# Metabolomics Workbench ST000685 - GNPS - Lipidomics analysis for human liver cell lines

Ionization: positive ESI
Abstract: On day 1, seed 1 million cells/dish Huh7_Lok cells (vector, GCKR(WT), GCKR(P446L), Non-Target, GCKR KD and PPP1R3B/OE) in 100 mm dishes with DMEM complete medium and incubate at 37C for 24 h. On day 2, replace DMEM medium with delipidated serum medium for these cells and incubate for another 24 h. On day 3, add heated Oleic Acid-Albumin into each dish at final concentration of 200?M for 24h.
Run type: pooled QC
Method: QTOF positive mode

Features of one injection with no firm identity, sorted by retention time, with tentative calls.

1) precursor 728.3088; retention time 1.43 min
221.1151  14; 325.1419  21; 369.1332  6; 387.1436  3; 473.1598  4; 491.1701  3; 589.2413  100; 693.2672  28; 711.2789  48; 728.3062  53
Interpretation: Neutral losses: NH3 to 711.2789, H2O + NH3 to 693.2672.

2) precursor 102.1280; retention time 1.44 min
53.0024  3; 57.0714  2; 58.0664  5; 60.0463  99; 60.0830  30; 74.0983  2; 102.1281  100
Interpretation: Tentative composition C6H16N+.

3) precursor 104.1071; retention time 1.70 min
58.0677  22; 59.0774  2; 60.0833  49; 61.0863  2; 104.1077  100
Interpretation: Ion formula C5H14NO+; adduct and structure open. A better scan would help confirm this.

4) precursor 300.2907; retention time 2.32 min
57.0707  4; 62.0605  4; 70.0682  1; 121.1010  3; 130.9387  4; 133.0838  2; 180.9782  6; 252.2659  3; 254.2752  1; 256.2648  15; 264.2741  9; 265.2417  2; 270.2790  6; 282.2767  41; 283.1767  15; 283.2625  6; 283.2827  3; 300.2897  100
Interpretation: C18H38NO2+; most likely C18H37NO2 as [M+H]+. No structure assigned.

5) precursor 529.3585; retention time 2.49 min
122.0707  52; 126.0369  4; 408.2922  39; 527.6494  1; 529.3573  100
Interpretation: C30H49N4O2S+; most likely C30H49N4O2S as [M]+. No structure assigned.
Ranked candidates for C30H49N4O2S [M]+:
CCCCCCCCC=CCCCCCCCC(=O)OCCc1sc[n+](Cc2cnc(C)nc2N)c1C (in silico) 0.14
other 0.86
Peak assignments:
529.3573 = C30H49N4O2S+ (precursor)
408.2922 = C24H42NO2S+
126.0369 = C6H8NS+
122.0707 = C6H8N3+

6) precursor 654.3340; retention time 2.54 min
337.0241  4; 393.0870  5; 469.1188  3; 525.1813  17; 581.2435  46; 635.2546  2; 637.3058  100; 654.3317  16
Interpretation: [M+NH4]+ of C33H50O8P2; best candidate, uncertain: CC(C)(C)c1ccc(OP2(=O)OCC3(CO2)COP(=O)(Oc2ccc(C(C)(C)C)cc2C(C)(C)C)OC3)c(C(C)(C)C)c1.
Ranked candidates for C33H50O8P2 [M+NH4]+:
CC(C)(C)c1ccc(OP2(=O)OCC3(CO2)COP(=O)(Oc2ccc(C(C)(C)C)cc2C(C)(C)C)OC3)c(C(C)(C)C)c1 0.63
other 0.37
Peak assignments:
654.3317 = C33H54NO8P2+ (precursor)
637.3058 = C33H51O8P2+ (NH3 lost)
581.2435 = C29H43O8P2+ (C4H11N lost)
525.1813 = C25H35O8P2+
393.0870 = C15H23O8P2+

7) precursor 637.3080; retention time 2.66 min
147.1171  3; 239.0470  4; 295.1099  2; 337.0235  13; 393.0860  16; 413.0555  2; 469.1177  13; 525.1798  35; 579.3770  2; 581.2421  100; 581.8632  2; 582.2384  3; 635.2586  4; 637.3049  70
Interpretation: Tentative composition C33H51O8P2+. Another ion of the same compound would help confirm this.
Peak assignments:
637.3049 = C33H51O8P2+ (precursor)
581.2421 = C29H43O8P2+ (C4H8 lost)
525.1798 = C25H35O8P2+
469.1177 = C21H27O8P2+
393.0860 = C15H23O8P2+

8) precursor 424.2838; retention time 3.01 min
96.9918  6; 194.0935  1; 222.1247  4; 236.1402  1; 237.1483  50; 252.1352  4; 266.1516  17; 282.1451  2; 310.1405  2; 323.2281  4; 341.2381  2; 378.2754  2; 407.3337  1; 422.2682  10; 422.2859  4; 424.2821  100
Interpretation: Candidate ion formulas, none certain: C20H43NO6P+, score 0.42.

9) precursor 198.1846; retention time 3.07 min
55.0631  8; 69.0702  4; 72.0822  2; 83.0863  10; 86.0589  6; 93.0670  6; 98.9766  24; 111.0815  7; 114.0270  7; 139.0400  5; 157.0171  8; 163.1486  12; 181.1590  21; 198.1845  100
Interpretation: Ion formula C12H24NO+; adduct and structure open. A better scan would help confirm this.

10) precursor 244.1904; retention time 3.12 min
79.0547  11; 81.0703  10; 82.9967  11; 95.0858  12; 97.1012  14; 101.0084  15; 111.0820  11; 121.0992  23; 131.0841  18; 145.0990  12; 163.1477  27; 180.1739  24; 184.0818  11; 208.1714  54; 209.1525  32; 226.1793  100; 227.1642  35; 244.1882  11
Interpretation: C13H26NO3+; most likely C13H25NO3 as [M+H]+. No structure assigned.
Ranked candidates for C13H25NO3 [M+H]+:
N-Undecanoylglycine, CCCCCCCCCCC(=O)NCC(=O)O 0.21
other 0.79
Peak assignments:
244.1882 = C13H26NO3+ (precursor)
227.1642 = C13H23O3+ (NH3 lost)
226.1793 = C13H24NO2+ (H2O lost)
209.1525 = C13H21O2+ (H2O + NH3 lost)
180.1739 = C12H22N+ (CH2O2 + H2O lost)
163.1477 = C12H19+ (CH7NO3 lost)
97.1012 = C7H13+
95.0858 = C7H11+
81.0703 = C6H9+
79.0547 = C6H7+

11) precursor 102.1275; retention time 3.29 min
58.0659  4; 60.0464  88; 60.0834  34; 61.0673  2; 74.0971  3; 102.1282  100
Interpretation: Tentative composition C6H16N+.

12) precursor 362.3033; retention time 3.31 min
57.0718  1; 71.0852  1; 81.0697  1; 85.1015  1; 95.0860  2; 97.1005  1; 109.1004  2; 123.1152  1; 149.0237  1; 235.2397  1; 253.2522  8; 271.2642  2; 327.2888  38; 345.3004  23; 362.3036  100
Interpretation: Tentative composition C21H41NNaO2+. Another ion of the same compound would help confirm this.
Peak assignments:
362.3036 = C21H41NNaO2+ (precursor)
271.2642 = C17H35O2+ (C4H6NNa lost)
253.2522 = C17H33O+
109.1004 = C8H13+
95.0860 = C7H11+

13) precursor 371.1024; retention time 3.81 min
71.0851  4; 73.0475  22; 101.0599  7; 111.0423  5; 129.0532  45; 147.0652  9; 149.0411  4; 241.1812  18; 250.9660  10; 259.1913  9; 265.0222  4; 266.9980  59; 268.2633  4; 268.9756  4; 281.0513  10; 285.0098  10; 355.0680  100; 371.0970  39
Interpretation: Likely siloxane background ion.

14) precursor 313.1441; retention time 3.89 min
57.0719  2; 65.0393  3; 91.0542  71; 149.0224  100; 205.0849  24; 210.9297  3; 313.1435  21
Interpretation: Tentatively Benzyl butyl phthalate, CCCCOC(=O)c1ccccc1C(=O)OCc1ccccc1 or a related isomer (C19H20O4, [M+H]+).
Ranked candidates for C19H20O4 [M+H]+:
Benzyl butyl phthalate, CCCCOC(=O)c1ccccc1C(=O)OCc1ccccc1 0.51
other 0.49
Peak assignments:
313.1435 = C19H21O4+ (precursor)
205.0849 = C12H13O3+
149.0224 = C8H5O3+
91.0542 = C7H7+

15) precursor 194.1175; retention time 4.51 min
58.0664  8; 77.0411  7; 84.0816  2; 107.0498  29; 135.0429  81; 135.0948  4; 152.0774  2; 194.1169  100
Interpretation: Tentatively (4-carboxyphenyl)methyl-trimethylazanium, C[N+](C)(C)Cc1ccc(C(=O)O)cc1 or a related isomer (C11H16NO2, [M]+).
Ranked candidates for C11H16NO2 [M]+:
(4-carboxyphenyl)methyl-trimethylazanium, C[N+](C)(C)Cc1ccc(C(=O)O)cc1 0.34
(3-carboxyphenyl)methyl-trimethylazanium, C[N+](C)(C)Cc1cccc(C(=O)O)c1 0.06
other 0.60
Peak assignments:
194.1169 = C11H16NO2+ (precursor)
135.0429 = C8H7O2+ (C3H9N lost)
107.0498 = C7H7O+ (C4H9NO lost)

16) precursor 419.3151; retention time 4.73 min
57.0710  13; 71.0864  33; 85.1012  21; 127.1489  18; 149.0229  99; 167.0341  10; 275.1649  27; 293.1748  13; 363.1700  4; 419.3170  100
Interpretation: Likely Diisononyl phthalate, CC(C)CCCCCCOC(=O)c1ccccc1C(=O)OCCCCCCC(C)C or a close isomer (C26H42O4, [M+H]+).
Ranked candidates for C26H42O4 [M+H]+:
Diisononyl phthalate, CC(C)CCCCCCOC(=O)c1ccccc1C(=O)OCCCCCCC(C)C 0.76
Bis(3,5,5-trimethylhexyl) phthalate, CC(CCOC(=O)c1ccccc1C(=O)OCCC(C)CC(C)(C)C)CC(C)(C)C 0.08
other 0.16
Peak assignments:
419.3170 = C26H43O4+ (precursor)
293.1748 = C17H25O4+
275.1649 = C17H23O3+
167.0341 = C8H7O4+
149.0229 = C8H5O3+
127.1489 = C9H19+
85.1012 = C6H13+
71.0864 = C5H11+

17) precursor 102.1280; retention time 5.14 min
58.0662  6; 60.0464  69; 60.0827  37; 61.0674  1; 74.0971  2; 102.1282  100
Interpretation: Tentative composition C6H16N+.

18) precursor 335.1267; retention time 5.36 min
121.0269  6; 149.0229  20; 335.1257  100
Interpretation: Tentatively Benzyl butyl phthalate, CCCCOC(=O)c1ccccc1C(=O)OCc1ccccc1 or a related isomer (C19H20O4, [M+Na]+). Another ion of the same compound would help confirm this.
Peak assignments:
335.1257 = C19H20NaO4+ (precursor)
149.0229 = C8H5O3+

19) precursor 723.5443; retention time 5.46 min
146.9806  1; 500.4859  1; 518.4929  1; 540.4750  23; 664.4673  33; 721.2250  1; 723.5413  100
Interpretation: A weak lead: SM 34:2;O2, C39H77N2O6P, [M+Na]+.
Peak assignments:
723.5413 = C39H77N2NaO6P+ (precursor)
664.4673 = C36H68NNaO6P+ (C3H9N lost)

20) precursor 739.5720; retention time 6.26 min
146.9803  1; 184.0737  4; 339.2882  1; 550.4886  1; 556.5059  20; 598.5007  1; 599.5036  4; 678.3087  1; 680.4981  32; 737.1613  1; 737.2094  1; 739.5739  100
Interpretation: C40H81N2NaO6P+; most likely C40H81N2O6P as [M+Na]+. No structure assigned. Class: Sphingolipids.
Peak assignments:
739.5739 = C40H81N2NaO6P+ (precursor)
680.4981 = C37H72NNaO6P+ (C3H9N lost)

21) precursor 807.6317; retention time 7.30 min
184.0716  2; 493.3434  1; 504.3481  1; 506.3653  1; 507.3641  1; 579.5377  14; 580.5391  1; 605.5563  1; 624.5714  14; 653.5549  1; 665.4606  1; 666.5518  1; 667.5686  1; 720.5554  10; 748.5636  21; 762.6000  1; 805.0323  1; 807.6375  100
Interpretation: Probably SM 40:2;O2, C45H89N2O6P, as [M+Na]+.
Peak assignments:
807.6375 = C45H89N2NaO6P+ (precursor)
748.5636 = C42H80NNaO6P+ (C3H9N lost)

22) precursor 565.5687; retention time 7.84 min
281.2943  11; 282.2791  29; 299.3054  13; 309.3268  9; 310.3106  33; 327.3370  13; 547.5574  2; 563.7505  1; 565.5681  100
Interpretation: Tentatively N-[2-(hexadecanoylamino)ethyl]octadecanamide, CCCCCCCCCCCCCCCCCC(=O)NCCNC(=O)CCCCCCCCCCCCCCC or a related isomer (C36H72N2O2, [M+H]+).
Ranked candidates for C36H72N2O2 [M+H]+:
N-[2-(hexadecanoylamino)ethyl]octadecanamide, CCCCCCCCCCCCCCCCCC(=O)NCCNC(=O)CCCCCCCCCCCCCCC 0.58
other 0.42
Peak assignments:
565.5681 = C36H73N2O2+ (precursor)
547.5574 = C36H71N2O+ (H2O lost)
327.3370 = C20H43N2O+
310.3106 = C20H40NO+
309.3268 = C20H41N2+
299.3054 = C18H39N2O+
282.2791 = C18H36NO+
281.2943 = C18H37N2+

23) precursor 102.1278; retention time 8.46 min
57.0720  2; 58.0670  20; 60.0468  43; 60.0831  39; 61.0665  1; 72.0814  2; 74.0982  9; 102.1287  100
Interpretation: Tentative composition C6H16N+.

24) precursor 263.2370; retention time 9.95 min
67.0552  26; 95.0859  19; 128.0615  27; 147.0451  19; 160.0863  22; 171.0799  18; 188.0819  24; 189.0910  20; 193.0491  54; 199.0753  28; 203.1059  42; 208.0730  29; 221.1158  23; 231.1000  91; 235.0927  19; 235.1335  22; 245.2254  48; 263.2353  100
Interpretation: Tentative composition C18H31O+.

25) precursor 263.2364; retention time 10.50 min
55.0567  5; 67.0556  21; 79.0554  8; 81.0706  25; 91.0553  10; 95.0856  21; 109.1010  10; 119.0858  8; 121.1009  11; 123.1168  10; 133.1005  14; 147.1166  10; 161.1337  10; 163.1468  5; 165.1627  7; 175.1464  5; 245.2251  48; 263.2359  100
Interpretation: Ion formula C18H31O+; adduct and structure open.
Peak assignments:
263.2359 = C18H31O+ (precursor)
245.2251 = C18H29+ (H2O lost)
165.1627 = C12H21+ (C6H10O lost)
147.1166 = C11H15+
133.1005 = C10H13+
123.1168 = C9H15+
121.1009 = C9H13+
119.0858 = C9H11+
109.1010 = C8H13+
95.0856 = C7H11+
81.0706 = C6H9+

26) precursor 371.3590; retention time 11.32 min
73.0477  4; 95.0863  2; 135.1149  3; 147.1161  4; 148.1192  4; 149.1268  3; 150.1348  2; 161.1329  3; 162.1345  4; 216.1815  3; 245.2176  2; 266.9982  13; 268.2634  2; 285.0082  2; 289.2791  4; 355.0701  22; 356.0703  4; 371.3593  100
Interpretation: Tentative composition C27H45+. The selected precursor is its M+2 isotope peak.
